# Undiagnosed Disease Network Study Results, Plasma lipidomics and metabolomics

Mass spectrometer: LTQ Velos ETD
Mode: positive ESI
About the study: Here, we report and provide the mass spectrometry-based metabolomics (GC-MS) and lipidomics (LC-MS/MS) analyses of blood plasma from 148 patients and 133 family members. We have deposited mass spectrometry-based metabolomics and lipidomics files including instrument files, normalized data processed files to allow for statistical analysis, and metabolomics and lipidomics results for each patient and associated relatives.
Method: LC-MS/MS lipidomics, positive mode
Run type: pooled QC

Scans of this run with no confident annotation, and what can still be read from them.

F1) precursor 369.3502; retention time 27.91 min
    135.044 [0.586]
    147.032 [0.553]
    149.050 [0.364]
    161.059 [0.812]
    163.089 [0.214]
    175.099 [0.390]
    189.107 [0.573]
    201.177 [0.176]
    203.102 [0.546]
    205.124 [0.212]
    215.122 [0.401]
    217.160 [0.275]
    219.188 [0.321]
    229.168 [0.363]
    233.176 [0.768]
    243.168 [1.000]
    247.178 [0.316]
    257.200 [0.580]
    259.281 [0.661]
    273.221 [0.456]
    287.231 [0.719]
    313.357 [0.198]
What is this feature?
The ion is C27H45+. This scan alone may not settle the call. Some main peaks are unassigned, so the spectrum may be mixed.

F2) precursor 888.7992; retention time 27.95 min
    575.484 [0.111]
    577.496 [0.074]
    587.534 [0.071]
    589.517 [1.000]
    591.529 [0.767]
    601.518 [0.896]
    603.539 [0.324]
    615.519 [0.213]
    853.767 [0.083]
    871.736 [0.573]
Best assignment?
Ion formula probably C56H106NO6+. This scan alone may not settle the call. Confidence 0.78.
Assigned peaks: 589.517 = C38H69O4+; 601.518 = C39H69O4+; 615.519 = C39H69NO4+•; 853.767 = C56H101O5+ loss of H2O + NH3

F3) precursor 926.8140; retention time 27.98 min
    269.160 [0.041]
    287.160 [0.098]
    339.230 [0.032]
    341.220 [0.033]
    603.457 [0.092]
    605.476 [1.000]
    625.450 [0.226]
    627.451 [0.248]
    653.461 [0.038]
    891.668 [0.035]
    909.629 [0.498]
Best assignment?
Ion formula probably C59H108NO6+.
Assigned peaks: 605.476 = C37H65O6+
